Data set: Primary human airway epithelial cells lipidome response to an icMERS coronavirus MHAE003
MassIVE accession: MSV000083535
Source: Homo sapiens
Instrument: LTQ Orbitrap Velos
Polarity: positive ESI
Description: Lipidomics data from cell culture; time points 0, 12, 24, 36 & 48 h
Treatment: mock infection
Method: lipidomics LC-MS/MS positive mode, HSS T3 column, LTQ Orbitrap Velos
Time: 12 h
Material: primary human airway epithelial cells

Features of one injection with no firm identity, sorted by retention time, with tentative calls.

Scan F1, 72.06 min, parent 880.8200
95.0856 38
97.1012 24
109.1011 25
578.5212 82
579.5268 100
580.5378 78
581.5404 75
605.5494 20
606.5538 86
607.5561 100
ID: Fragments with one fitting formula: 109.1011 C8H13+, 97.1012 C7H13+, 95.0856 C7H11+.

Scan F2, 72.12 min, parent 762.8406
296.3313 1 C20H42N+
492.5501 1 C34H70N+
506.5657 10 C35H72N+
507.5688 2
510.5611 1 C34H72NO+
534.5975 6 C37H76N+
535.6004 1
744.8326 4 C52H106N+ loss of H2O
745.8348 2
762.8425 100 C52H108NO+ (precursor)
ID: Tentatively hexadecyl-hydroxy-dioctadecylazanium, CCCCCCCCCCCCCCCCCC[N+](O)(CCCCCCCCCCCCCCCC)CCCCCCCCCCCCCCCCCC or a related isomer (C52H108NO, [M]+).
Possible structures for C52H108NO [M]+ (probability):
  0.69 hexadecyl-hydroxy-dioctadecylazanium, CCCCCCCCCCCCCCCCCC[N+](O)(CCCCCCCCCCCCCCCC)CCCCCCCCCCCCCCCCCC
  0.31 none of these

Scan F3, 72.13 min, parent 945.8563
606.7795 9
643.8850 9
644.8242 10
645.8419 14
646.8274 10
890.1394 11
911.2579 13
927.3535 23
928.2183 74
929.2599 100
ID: Best ion formula, uncertain: C59H113N2O6+. This ion alone may not settle the call. Much of the strong signal is not assigned to this ion.

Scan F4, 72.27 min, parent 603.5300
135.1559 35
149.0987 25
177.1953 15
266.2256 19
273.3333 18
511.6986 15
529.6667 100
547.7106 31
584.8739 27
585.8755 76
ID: Ion formula C39H71O4+; adduct and structure open. A better scan would help confirm this.

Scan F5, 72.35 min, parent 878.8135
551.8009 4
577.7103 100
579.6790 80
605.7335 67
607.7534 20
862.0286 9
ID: Ion formula C55H108NO6+; adduct and structure open. A better scan would help confirm this.

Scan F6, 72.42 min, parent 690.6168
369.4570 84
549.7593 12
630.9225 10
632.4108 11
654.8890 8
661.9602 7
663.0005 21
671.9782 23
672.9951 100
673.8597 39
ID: Best ion formula, uncertain: C47H80NO2+.

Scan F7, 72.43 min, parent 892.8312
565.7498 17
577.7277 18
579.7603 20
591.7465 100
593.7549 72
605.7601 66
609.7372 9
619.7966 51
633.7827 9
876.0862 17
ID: Best ion formula, uncertain: C56H110NO6+.

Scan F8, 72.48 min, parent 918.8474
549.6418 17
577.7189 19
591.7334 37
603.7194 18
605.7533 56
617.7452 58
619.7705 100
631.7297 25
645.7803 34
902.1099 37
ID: Best ion formula, uncertain: C58H112NO6+.

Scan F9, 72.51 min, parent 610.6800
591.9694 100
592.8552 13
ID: Likely inorganic or metal-containing ion. A better scan would help confirm this.

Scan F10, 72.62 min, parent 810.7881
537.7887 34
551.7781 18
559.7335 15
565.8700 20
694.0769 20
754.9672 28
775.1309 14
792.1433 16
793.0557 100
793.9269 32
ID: Best ion formula, uncertain: C51H104NO5+. A better scan would help confirm this.

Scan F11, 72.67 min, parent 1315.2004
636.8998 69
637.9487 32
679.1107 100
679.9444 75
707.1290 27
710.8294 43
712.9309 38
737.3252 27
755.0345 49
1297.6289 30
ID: Best ion formula, uncertain: C90H156NO4+. This ion alone may not settle the call. Much of the strong signal is not assigned to this ion.

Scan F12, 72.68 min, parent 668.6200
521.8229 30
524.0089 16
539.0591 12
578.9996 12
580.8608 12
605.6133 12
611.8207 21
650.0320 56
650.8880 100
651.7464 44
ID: Best ion formula, uncertain: C41H82NO5+. A better scan would help confirm this.

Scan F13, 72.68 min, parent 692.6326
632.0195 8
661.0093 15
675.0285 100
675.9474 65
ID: Best ion formula, uncertain: C47H82NO2+.

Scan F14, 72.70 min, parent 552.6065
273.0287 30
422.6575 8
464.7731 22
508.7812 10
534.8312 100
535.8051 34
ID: Best ion formula, uncertain: C37H78NO+.

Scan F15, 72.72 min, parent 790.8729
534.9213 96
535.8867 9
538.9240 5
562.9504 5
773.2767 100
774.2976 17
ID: Best ion formula, uncertain: C54H112NO+. A better scan would help confirm this.

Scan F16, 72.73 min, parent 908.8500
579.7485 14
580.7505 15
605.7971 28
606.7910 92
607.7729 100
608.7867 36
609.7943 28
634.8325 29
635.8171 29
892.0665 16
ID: Best ion formula, uncertain: C57H112NO6+. What was isolated is the M+2 isotope of that ion.

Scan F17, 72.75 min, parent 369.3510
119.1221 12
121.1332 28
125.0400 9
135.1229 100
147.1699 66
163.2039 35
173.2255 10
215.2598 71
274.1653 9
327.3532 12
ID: Ion formula C27H45+; adduct and structure open. A better scan would help confirm this. Much of the strong signal is not assigned to this ion.

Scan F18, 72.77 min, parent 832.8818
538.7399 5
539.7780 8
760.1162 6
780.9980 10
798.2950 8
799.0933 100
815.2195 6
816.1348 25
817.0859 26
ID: Best ion formula, uncertain: C56H114NO2+. A better scan would help confirm this. Much of the strong signal is not assigned to this ion.

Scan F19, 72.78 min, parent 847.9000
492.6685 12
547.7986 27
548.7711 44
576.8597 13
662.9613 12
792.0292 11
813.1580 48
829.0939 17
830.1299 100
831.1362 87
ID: Best ion formula, uncertain: C57H116NO2+. What was isolated is the M+1 isotope of that ion.

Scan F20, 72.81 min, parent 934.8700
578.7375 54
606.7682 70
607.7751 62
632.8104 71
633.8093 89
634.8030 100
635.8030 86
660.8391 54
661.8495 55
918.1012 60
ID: Best ion formula, uncertain: C59H114NO6+. What was isolated is the M+2 isotope of that ion.

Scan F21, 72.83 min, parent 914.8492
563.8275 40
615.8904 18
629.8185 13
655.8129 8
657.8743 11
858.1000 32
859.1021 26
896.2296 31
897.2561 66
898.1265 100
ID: Best ion formula, uncertain: C59H112NO5+. A better scan would help confirm this. Much of the strong signal is not assigned to this ion.

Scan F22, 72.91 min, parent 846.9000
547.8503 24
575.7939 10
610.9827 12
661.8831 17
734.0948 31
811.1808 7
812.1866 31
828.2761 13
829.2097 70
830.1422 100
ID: Best ion formula, uncertain: C57H116NO2+. A better scan would help confirm this.

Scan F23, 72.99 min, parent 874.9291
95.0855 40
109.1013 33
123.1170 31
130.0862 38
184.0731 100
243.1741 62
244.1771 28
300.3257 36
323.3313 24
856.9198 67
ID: Precursor loses H2O to 856.9198. Fragments with one fitting formula: 123.1170 C9H15+, 109.1013 C8H13+, 95.0855 C7H11+.

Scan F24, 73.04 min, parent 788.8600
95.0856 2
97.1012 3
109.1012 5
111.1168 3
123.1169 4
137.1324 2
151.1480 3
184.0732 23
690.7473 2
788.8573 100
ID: Fragments with one fitting formula: 151.1480 C11H19+, 137.1324 C10H17+, 123.1169 C9H15+, 111.1168 C8H15+, 109.1012 C8H13+, 97.1012 C7H13+, 95.0856 C7H11+.

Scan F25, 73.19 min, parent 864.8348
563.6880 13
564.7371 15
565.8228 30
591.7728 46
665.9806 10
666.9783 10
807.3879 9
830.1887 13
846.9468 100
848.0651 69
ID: Best ion formula, uncertain: C55H110NO5+. A better scan would help confirm this.

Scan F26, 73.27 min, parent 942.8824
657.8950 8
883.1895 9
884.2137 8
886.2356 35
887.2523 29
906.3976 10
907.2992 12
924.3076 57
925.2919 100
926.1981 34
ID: Best ion formula, uncertain: C61H116NO5+. A better scan would help confirm this. Much of the strong signal is not assigned to this ion.

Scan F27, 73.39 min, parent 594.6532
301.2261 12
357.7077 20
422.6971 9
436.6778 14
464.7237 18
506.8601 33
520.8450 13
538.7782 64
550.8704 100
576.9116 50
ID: Ion formula C40H84NO+; adduct and structure open. A better scan would help confirm this.

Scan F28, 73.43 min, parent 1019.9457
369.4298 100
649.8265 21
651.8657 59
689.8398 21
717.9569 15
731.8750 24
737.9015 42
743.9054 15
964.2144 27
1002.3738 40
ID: Best ion formula, uncertain: C72H123O2+. A better scan would help confirm this.

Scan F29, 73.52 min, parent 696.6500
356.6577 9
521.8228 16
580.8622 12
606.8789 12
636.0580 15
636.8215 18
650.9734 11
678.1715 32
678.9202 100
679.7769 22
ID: Best ion formula, uncertain: C43H86NO5+.

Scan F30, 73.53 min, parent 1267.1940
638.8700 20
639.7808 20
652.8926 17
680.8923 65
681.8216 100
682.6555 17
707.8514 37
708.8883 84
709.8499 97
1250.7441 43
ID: Best ion formula, uncertain: C86H156NO4+. This ion alone may not settle the call. Much of the strong signal is not assigned to this ion.
